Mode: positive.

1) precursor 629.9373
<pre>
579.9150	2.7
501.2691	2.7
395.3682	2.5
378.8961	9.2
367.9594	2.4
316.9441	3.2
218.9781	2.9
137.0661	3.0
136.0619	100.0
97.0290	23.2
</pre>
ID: Low-mass fragments fit 136.0619 C5H6N5+, 97.0290 C5H5O2+.

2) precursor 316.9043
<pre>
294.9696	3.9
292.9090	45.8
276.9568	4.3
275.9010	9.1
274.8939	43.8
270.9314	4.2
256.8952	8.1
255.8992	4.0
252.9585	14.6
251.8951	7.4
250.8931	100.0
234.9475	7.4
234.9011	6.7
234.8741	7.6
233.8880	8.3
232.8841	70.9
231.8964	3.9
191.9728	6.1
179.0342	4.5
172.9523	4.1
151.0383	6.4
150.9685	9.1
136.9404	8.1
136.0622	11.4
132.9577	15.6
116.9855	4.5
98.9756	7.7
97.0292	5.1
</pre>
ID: Likely inorganic or metal-containing ion.

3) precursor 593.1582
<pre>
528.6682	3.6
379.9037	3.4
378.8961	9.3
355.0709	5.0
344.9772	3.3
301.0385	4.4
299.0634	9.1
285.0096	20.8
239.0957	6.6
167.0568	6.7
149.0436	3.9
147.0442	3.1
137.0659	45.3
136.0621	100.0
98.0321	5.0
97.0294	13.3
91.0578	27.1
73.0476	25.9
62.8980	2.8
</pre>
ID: Low-mass fragments fit 167.0568 C6H7N4O2+, 136.0621 C5H6N5+.

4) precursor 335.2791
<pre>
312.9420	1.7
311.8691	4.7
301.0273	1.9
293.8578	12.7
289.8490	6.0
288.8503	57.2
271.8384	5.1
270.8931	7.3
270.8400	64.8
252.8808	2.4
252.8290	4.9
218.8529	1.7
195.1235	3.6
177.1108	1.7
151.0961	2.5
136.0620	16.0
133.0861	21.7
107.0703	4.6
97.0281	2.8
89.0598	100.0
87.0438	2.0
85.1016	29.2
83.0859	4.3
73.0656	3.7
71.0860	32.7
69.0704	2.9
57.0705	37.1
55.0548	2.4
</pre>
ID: [M+H]+ of C18H38O5; a weak lead is 2-[2-[2-(2-decoxyethoxy)ethoxy]ethoxy]ethanol, CCCCCCCCCCOCCOCCOCCOCCO or something close to it. Likely class: Organooxygen compounds.
Structure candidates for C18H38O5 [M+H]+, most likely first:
2-[2-[2-(2-decoxyethoxy)ethoxy]ethoxy]ethanol, CCCCCCCCCCOCCOCCOCCOCCO (53%)
2-[2-[2-[2-(3-methylnonoxy)ethoxy]ethoxy]ethoxy]ethanol, CCCCCCC(C)CCOCCOCCOCCOCCO (3%)
2-[2-[2-[2-(8-methylnonoxy)ethoxy]ethoxy]ethoxy]ethanol, CC(C)CCCCCCCOCCOCCOCCOCCO (3%)
something else (41%)
Peak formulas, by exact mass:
57.0705 C4H9+
71.0860 C5H11+
83.0859 C6H11+
85.1016 C6H13+
107.0703 C4H11O3+

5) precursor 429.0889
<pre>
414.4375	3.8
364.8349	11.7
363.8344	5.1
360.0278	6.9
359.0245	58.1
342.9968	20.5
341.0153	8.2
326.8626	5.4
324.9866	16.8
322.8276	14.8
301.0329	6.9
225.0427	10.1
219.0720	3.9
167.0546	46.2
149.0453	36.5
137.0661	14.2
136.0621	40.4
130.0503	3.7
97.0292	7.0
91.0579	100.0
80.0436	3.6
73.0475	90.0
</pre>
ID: Likely siloxane background ion.

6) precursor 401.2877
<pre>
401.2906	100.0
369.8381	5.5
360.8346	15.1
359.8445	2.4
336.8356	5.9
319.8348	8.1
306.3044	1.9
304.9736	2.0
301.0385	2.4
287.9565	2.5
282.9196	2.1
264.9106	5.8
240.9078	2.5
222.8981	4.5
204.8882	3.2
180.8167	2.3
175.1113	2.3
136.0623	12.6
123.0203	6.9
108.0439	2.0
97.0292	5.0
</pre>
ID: Tentative composition C20H42NaO6+. Another ion of the same compound would help confirm this.

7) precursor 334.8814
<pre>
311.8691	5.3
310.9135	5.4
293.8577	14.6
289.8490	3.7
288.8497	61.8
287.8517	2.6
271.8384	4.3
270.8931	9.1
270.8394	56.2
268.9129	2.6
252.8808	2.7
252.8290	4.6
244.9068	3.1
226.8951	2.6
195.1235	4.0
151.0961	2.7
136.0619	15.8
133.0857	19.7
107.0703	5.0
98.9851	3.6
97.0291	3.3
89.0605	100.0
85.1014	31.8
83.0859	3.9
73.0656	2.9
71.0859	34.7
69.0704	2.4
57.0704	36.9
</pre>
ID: Low-mass fragments fit 107.0703 C4H11O3+, 89.0605 C4H9O2+, 85.1014 C6H13+, 71.0859 C5H11+, 57.0704 C4H9+.

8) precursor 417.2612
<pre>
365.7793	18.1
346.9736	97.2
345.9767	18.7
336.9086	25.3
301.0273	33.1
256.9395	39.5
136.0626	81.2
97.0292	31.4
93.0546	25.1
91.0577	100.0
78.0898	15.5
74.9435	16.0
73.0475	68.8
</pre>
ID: Low-mass fragments fit 136.0626 C5H6N5+, 97.0292 C5H5O2+, 93.0546 C3H9O3+.

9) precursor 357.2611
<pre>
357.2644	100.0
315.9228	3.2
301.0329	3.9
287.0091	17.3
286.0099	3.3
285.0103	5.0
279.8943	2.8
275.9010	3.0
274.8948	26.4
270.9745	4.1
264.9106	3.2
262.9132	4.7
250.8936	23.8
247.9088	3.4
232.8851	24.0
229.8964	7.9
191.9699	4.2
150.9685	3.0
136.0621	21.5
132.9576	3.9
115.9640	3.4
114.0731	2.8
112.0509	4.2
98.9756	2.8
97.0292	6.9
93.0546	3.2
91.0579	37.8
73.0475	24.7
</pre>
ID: Composition C18H38NaO5+; not identified further. Another ion of the same compound would help confirm this. Some main peaks are unassigned, so the spectrum may be mixed.

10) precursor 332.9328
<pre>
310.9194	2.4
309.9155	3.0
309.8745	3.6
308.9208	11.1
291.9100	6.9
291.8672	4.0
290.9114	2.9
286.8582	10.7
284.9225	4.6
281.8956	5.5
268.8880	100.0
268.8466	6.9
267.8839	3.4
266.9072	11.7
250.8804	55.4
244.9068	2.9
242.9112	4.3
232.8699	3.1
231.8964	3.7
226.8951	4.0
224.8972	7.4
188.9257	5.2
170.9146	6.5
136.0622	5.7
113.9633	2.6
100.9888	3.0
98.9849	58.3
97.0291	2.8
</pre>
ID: Likely inorganic or metal-containing ion.

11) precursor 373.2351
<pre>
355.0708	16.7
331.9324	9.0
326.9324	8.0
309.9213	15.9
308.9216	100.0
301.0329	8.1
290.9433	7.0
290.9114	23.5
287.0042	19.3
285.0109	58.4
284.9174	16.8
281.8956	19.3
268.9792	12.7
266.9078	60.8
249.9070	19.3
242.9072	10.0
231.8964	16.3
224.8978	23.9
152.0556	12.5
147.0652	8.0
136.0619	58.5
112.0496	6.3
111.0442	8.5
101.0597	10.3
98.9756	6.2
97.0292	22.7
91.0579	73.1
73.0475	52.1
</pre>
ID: Tentative composition C18H38KO5+. Another ion of the same compound would help confirm this. Some main peaks are unassigned, so the spectrum may be mixed.

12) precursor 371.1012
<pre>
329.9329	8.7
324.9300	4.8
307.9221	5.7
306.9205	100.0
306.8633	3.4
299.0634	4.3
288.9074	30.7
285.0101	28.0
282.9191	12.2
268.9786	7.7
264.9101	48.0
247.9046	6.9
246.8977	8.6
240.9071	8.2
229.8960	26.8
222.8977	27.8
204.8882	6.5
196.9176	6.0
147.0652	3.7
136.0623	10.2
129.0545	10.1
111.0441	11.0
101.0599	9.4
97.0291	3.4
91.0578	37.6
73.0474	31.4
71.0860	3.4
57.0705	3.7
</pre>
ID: Low-mass fragments fit 136.0623 C5H6N5+, 111.0441 C6H7O2+, 101.0599 C5H9O2+.

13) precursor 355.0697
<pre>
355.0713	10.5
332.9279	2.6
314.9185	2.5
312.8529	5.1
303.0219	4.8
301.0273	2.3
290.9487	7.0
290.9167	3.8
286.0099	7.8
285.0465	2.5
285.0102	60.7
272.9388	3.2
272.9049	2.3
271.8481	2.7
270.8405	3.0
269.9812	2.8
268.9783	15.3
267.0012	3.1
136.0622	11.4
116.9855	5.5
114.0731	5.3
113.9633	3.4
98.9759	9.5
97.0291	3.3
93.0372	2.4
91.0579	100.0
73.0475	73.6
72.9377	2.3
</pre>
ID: Likely siloxane background ion.

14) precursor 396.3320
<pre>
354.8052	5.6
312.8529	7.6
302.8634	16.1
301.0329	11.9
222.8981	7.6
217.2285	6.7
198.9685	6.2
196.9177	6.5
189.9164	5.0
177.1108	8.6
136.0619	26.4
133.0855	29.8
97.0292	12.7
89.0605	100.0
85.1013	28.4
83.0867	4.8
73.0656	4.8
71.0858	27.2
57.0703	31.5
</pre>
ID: Composition C20H46NO6+; not identified further. Likely class: Organooxygen compounds. This scan alone may not settle the call.
Peak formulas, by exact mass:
57.0703 C4H9+
71.0858 C5H11+
73.0656 C4H9O+
83.0867 C6H11+
85.1013 C6H13+
89.0605 C4H9O2+
97.0292 C5H5O2+
133.0855 C6H13O3+

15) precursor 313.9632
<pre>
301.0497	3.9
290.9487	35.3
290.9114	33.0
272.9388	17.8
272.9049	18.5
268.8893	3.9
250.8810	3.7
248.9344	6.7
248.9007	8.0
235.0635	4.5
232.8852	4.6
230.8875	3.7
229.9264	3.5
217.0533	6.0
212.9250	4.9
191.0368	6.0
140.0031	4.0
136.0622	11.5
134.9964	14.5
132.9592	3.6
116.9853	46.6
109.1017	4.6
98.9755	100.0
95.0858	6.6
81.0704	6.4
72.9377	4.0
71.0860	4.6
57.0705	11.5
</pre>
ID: Low-mass fragments fit 95.0858 C7H11+, 81.0704 C6H9+, 57.0705 C4H9+.

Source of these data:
Study organism: Rattus norvegicus
Acquired on: Thermo Q Exactive HF-X Orbitrap
Sample: method: positive ion mode, reversed phase HSS T3; chromatography: Reversed phase; ACQUITY UPLC HSS T3 (100 x 2.1mm,1.8um); material: Rat H9C2 cell line
Data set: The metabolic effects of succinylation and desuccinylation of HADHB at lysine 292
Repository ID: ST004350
